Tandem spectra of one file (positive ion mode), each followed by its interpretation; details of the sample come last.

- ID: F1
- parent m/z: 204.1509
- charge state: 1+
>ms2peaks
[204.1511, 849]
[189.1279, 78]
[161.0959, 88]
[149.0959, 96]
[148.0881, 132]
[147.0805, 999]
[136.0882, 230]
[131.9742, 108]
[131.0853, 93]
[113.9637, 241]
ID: Losses from the precursor: C4H8 to 148.0881, C5H8 to 136.0882. Fragments with one fitting formula: 149.0959 C10H13O+, 131.0853 C10H11+. RT 323 s.

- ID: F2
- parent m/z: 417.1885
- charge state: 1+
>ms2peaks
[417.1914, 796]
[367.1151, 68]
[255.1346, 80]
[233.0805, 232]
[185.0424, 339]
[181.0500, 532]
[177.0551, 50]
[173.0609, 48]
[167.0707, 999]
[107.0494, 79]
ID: Fragments with one fitting formula: 167.0707 C9H11O3+, 107.0494 C7H7O+. Tentative formulas, best first: C21H30NaO7+, score 0.14. RT 300 s.

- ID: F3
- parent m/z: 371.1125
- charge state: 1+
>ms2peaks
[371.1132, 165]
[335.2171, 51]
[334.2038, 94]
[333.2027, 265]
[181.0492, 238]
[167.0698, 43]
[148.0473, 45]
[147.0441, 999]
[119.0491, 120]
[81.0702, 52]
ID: C20H19O7+; most likely C20H18O7 as [M+H]+. No structure assigned. Estimated probability 0.72. RT 321 s.
Fragment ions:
81.0702: C6H9+
119.0491: C8H7O+
147.0441: C9H7O2+
167.0698: C9H11O3+
181.0492: C9H9O4+ (loss of C11H10O3)
371.1132: precursor
Structure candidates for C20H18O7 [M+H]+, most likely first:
COc1cc(C=CC(=O)OC(=O)C=Cc2ccc(O)cc2)cc(OC)c1O: 11%
COc1cc(C=CC(=O)Oc2ccc(C=CC(=O)O)cc2)cc(OC)c1O (in silico): 5%
COc1cc(C=CC(=O)O)cc(OC)c1OC(=O)C=Cc1ccc(O)cc1 (in silico): 3%
something else: 81%

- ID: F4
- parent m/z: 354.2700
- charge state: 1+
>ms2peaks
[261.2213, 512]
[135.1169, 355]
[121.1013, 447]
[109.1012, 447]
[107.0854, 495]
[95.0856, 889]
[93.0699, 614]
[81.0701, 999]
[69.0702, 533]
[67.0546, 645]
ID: Fragments with one fitting formula: 135.1169 C10H15+, 121.1013 C9H13+, 109.1012 C8H13+, 107.0854 C8H11+, 95.0856 C7H11+, 93.0699 C7H9+, 81.0701 C6H9+, 69.0702 C5H9+, 67.0546 C5H7+. RT 317 s.

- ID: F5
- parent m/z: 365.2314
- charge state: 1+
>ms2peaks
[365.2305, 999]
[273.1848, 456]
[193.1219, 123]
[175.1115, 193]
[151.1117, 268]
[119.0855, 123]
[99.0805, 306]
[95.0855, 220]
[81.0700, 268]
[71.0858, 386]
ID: Ion formula probably C21H33O5+. This scan alone may not settle the call. Estimated probability 0.69. RT 321 s.
Fragment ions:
71.0858: C5H11+
81.0700: C6H9+
95.0855: C7H11+
99.0805: C6H11O+
119.0855: C9H11+
151.1117: C10H15O+
175.1115: C12H15O+ (loss of C9H18O4)
193.1219: C12H17O2+ (loss of C9H16O3)
273.1848: C18H25O2+ (loss of C3H8O3)
365.2305: precursor

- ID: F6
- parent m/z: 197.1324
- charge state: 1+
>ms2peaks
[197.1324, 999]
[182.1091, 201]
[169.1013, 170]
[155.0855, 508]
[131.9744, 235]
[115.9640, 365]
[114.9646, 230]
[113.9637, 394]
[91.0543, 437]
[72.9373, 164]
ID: Ion formula probably C15H17+. The call may need more than this one scan. RT 324 s.

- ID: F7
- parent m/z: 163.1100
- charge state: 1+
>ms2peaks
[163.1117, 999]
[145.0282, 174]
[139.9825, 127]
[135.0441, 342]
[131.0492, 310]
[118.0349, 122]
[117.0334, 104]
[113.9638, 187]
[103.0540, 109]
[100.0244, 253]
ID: Fragments with one fitting formula: 103.0540 C8H7+. RT 322 s.

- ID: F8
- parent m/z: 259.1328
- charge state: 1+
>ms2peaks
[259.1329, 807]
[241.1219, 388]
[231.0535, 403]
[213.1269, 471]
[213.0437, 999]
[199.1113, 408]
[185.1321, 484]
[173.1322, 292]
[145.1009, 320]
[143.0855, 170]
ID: Ion formula C16H19O3+; adduct and structure open. Estimated probability 0.98. RT 310 s.
Fragment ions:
143.0855: C11H11+ (loss of C5H8O3)
145.1009: C11H13+ (loss of C5H6O3)
173.1322: C13H17+ (loss of C3H2O3)
185.1321: C14H17+ (loss of C2H2O3)
199.1113: C14H15O+ (loss of C2H4O2)
213.1269: C15H17O+ (loss of CH2O2)
241.1219: C16H17O2+ (loss of H2O)
259.1329: precursor

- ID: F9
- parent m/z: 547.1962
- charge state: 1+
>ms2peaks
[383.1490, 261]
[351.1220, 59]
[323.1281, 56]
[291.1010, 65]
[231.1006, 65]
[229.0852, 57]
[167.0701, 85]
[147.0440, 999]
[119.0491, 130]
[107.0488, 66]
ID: C31H31O9+; most likely C31H30O9 as [M+H]+. No structure assigned. Estimated probability 0.75. RT 318 s.
Fragment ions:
107.0488: C7H7O+
119.0491: C8H7O+
147.0440: C9H7O2+
167.0701: C9H11O3+
229.0852: C14H13O3+
231.1006: C14H15O3+
291.1010: C19H15O3+
323.1281: C20H19O4+
351.1220: C21H19O5+ (loss of C10H12O4)
383.1490: C22H23O6+ (loss of C9H8O3)

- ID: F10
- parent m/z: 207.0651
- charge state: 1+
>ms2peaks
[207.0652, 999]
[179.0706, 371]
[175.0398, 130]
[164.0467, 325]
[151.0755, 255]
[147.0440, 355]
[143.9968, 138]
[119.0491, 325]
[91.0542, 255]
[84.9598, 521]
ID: Ion formula probably C11H11O4+. Estimated probability 0.81. RT 308 s.
Fragment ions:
91.0542: C7H7+ (loss of C4H4O4)
119.0491: C8H7O+ (loss of C3H4O3)
147.0440: C9H7O2+ (loss of C2H4O2)
151.0755: C9H11O2+ (loss of C2O2)
164.0467: C9H8O3+•
175.0398: C10H7O3+ (loss of CH4O)
179.0706: C10H11O3+ (loss of CO)
207.0652: precursor

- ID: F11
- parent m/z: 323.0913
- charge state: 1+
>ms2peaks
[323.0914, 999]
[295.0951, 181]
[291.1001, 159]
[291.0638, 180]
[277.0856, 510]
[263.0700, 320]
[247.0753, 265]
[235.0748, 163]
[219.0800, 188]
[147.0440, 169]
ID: C19H15O5+; most likely C19H14O5 as [M+H]+. No structure assigned. Estimated probability 0.73. RT 298 s.
Fragment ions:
147.0440: C9H7O2+ (loss of C10H8O3)
219.0800: C16H11O+ (loss of C3H4O4)
235.0748: C16H11O2+ (loss of C3H4O3)
247.0753: C17H11O2+ (loss of C2H4O3)
263.0700: C17H11O3+ (loss of C2H4O2)
277.0856: C18H13O3+ (loss of CH2O2)
323.0914: precursor

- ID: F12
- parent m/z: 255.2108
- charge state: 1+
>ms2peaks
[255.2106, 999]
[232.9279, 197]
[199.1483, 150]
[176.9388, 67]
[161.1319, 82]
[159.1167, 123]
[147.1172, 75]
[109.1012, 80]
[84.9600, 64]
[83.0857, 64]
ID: Ion formula C19H27+; adduct and structure open. Estimated probability 0.96. RT 324 s.
Fragment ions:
83.0857: C6H11+ (loss of C13H16)
109.1012: C8H13+ (loss of C11H14)
147.1172: C11H15+ (loss of C8H12)
159.1167: C12H15+ (loss of C7H12)
161.1319: C12H17+ (loss of C7H10)
199.1483: C15H19+ (loss of C4H8)
255.2106: precursor
Structure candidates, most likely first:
Androsterone, CC12CCC3C(CCC4CC(O)CCC43C)C1CCC2=O as [M+H-2H2O]+: 27%
CC12C=CCC1C1C(O)CC3CC(O)CCC3(C)C1CC2 as [M+H-2H2O]+: 16%
CC12CCCCC1=CC=C1C2=CCC2(C)CCCC12 as [M+H]+: 4%
Cetadiol, CC12CCC3C(CC=C4CC(O)CCC43C)C1CC(O)C2 as [M+H-2H2O]+: 3%
something else: 50%

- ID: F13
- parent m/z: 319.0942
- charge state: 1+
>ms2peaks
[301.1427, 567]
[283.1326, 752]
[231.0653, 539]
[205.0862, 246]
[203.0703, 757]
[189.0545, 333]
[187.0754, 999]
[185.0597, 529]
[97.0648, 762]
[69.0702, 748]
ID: Ion formula probably C15H20KO5+. Estimated probability 0.53. RT 315 s.
Fragment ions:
69.0702: C5H9+
97.0648: C6H9O+
185.0597: C12H9O2+ (loss of C3H11KO3)
187.0754: C12H11O2+ (loss of C3H9KO3)
189.0545: C11H9O3+ (loss of C4H11KO2)
203.0703: C12H11O3+ (loss of C3H9KO2)
205.0862: C12H13O3+ (loss of C3H7KO2)

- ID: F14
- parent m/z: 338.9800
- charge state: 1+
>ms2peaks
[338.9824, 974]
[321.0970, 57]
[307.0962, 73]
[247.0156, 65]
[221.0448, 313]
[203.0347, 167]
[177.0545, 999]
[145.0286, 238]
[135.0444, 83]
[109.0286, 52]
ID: Fragments with one fitting formula: 109.0286 C6H5O2+. RT 312 s.

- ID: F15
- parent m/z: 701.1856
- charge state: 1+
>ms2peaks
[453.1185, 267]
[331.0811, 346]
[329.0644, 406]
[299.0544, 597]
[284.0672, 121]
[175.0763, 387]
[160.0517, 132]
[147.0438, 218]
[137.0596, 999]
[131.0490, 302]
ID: C37H33O14+; most likely C37H32O14 as [M+H]+. No structure assigned. This scan alone may not settle the call. Estimated probability 0.72. RT 303 s.
Fragment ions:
131.0490: C9H7O+
137.0596: C8H9O2+
147.0438: C9H7O2+
160.0517: C10H8O2+•
175.0763: C11H11O2+
284.0672: C16H12O5+•
299.0544: C16H11O6+
329.0644: C17H13O7+
331.0811: C17H15O7+
453.1185: C24H21O9+

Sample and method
Source given for the study: C57BL/6N
MS platform: Q Exactive
Preparation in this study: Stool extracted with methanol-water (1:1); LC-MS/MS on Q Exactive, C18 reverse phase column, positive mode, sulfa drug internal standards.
Sample metadata: method: C18 reverse phase, positive mode, Q Exactive; material: rodent bedding; extract: methanol-water (1:1); time: pre sleep deprivation; latitude and longitude as deposited: 42.06 N, 87.67 W
Dataset: ONR Primary - Stool
MassIVE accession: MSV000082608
